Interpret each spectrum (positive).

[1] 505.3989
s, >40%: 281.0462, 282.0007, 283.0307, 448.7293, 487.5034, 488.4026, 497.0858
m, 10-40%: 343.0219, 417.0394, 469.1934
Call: Best ion formula, uncertain: C30H53N2O4+. A better scan would help confirm this. Observed at 17.6 min.

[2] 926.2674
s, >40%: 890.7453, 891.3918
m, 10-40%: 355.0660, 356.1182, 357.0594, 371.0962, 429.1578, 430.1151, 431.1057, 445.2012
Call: Likely siloxane background ion. A better scan would help confirm this. Observed at 17.7 min.

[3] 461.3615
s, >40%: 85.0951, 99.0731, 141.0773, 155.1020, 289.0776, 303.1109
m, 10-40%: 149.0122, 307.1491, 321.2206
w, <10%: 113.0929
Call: The ion is C29H49O4+. A better scan would help confirm this. Much of the strong signal is not assigned to this ion. Observed at 17.7 min.

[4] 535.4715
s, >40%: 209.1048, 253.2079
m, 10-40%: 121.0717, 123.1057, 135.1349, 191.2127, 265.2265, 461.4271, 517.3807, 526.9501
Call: The ion is C34H63O4+. A better scan would help confirm this. Observed at 18.0 min.

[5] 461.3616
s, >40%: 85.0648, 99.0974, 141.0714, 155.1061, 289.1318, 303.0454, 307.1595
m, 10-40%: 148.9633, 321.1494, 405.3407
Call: The ion is C29H49O4+. A better scan would help confirm this. Much of the strong signal is not assigned to this ion. Observed at 18.1 min.

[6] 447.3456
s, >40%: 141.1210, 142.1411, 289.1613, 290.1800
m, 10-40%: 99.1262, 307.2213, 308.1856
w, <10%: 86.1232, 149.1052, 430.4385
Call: Best ion formula, uncertain: C28H47O4+. A better scan would help confirm this. Much of the strong signal is not assigned to this ion. Observed at 18.2 min.

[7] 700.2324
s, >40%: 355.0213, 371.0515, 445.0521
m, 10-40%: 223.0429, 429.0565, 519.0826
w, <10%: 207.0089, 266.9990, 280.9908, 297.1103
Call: Likely siloxane background ion. A better scan would help confirm this. Observed at 18.3 min.

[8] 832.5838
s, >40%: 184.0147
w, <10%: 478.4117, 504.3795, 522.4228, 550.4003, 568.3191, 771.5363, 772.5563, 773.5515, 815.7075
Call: Best ion formula, uncertain: C48H83NO8P+. Likely class: Glycerophospholipids. A better scan would help confirm this. Observed at 18.4 min.

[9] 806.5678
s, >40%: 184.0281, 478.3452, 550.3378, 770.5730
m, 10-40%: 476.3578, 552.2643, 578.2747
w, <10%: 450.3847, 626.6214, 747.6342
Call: A weak lead: PC 38:6, C46H80NO8P, [M+H]+. Observed at 18.4 min.

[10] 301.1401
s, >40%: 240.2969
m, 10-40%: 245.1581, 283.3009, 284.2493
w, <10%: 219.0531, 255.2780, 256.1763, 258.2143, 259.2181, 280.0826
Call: The ion is C16H22NaO4+. This ion alone may not settle the call. Observed at 18.6 min.

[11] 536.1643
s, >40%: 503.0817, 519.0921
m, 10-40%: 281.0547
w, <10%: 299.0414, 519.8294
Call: Likely siloxane background ion. A better scan would help confirm this. Observed at 18.7 min.

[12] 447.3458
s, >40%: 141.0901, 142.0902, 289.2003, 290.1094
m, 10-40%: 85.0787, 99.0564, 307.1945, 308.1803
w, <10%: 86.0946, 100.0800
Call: Best ion formula, uncertain: C28H47O4+. Much of the strong signal is not assigned to this ion. Observed at 18.7 min.

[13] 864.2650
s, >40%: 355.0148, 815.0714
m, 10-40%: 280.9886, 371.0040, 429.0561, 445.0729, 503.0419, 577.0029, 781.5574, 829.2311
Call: Likely siloxane background ion. A better scan would help confirm this. Observed at 18.9 min.

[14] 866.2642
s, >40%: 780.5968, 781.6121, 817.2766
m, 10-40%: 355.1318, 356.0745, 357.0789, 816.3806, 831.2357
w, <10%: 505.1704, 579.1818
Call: Likely siloxane background ion. A better scan would help confirm this. Observed at 18.9 min.

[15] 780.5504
s, >40%: 146.9818 [C2H5NaO4P+], 575.5034 [C37H67O4+], 597.4850
m, 10-40%: 721.4776 [C39H71NaO8P+ loss of C3H9N], 780.5515 [C42H80NNaO8P+ (precursor)]
w, <10%: 95.0852, 239.2371, 263.2370, 441.2375, 465.2375 [C23H39NaO6P+]
Call: C42H80NNaO8P+; most likely C42H80NO8P as [M+Na]+. No structure assigned. Likely class: Glycerophospholipids. Observed at 18.9 min.

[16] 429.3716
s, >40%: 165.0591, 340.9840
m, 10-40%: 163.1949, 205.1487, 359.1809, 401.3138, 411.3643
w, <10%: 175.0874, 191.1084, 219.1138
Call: The ion is C29H49O2+. A better scan would help confirm this. Much of the strong signal is not assigned to this ion. Observed at 19.0 min.

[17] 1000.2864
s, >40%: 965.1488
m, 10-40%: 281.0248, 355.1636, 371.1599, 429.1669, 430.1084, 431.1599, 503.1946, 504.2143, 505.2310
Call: Likely siloxane background ion. A better scan would help confirm this. Observed at 19.1 min.

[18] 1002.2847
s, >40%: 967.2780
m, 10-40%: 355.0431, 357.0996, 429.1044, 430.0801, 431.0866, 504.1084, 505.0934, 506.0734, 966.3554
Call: Likely siloxane background ion. A better scan would help confirm this. Observed at 19.1 min.

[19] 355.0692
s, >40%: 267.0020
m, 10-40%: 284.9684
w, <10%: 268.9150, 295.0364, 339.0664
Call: Likely siloxane background ion. A better scan would help confirm this. Observed at 19.1 min.

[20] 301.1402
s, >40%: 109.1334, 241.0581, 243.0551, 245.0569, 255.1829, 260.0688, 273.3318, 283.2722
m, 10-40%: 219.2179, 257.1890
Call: The ion is C16H22NaO4+. This ion alone may not settle the call. Observed at 19.1 min.

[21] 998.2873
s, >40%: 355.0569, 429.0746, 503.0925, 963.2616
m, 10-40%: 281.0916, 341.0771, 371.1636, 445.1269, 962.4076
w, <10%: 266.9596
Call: Likely siloxane background ion. A better scan would help confirm this. Observed at 19.2 min.

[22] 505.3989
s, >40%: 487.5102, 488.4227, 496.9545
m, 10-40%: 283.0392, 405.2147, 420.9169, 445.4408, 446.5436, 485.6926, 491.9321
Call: Best ion formula, uncertain: C30H53N2O4+. A better scan would help confirm this. Observed at 19.6 min.

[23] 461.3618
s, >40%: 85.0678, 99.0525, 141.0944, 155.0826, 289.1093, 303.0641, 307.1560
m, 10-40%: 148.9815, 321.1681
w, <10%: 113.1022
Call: Best ion formula, uncertain: C29H49O4+. A better scan would help confirm this. Much of the strong signal is not assigned to this ion. Observed at 19.7 min.

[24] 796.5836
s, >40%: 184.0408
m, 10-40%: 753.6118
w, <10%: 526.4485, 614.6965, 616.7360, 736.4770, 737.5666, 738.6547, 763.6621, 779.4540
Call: The ion is C45H83NO8P+. A better scan would help confirm this. Observed at 19.7 min.

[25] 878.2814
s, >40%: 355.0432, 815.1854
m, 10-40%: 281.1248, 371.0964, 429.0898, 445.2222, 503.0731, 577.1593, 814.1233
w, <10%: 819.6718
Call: Likely siloxane background ion. A better scan would help confirm this. Observed at 19.8 min.

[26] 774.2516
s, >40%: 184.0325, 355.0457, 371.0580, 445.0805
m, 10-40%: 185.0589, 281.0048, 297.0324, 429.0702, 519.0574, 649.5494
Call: Likely siloxane background ion. A better scan would help confirm this. Observed at 19.9 min.

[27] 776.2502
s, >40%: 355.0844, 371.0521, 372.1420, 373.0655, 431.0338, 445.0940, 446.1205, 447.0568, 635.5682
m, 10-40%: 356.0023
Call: Likely siloxane background ion. A better scan would help confirm this. Observed at 20.0 min.

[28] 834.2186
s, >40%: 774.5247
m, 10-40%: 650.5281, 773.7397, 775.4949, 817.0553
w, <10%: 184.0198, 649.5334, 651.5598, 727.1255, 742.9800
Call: Likely siloxane background ion. A better scan would help confirm this. Observed at 20.0 min.

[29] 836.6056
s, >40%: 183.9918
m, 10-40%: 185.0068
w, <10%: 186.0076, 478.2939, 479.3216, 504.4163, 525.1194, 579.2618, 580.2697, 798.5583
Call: Best ion formula, uncertain: C44H86NO13+. A better scan would help confirm this. Much of the strong signal is not assigned to this ion. Observed at 20.2 min.

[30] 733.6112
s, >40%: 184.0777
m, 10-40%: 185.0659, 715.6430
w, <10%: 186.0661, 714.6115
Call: Best ion formula, uncertain: C42H86O7P+. A better scan would help confirm this. Much of the strong signal is not assigned to this ion. Observed at 20.3 min.

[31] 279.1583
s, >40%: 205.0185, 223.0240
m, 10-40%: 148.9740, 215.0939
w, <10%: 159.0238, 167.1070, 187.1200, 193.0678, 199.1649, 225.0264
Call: The ion is C16H23O4+. A better scan would help confirm this. Much of the strong signal is not assigned to this ion. Observed at 20.3 min.

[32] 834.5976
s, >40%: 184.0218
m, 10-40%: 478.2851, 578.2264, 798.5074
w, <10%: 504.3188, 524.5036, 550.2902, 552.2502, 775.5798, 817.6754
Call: Best ion formula, uncertain: C48H85NO8P+. A better scan would help confirm this. Observed at 20.3 min.

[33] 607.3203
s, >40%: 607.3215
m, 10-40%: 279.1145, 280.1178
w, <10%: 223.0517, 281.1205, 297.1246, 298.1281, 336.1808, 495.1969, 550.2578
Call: Best ion formula, uncertain: C33H51O6P2+. The selected precursor is its M+2 isotope peak. Observed at 20.4 min.

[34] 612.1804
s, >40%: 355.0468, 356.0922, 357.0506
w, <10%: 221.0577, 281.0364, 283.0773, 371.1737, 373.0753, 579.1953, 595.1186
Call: Likely siloxane background ion. A better scan would help confirm this. Observed at 20.5 min.

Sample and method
Instrument: LTQ Velos ETD
Sample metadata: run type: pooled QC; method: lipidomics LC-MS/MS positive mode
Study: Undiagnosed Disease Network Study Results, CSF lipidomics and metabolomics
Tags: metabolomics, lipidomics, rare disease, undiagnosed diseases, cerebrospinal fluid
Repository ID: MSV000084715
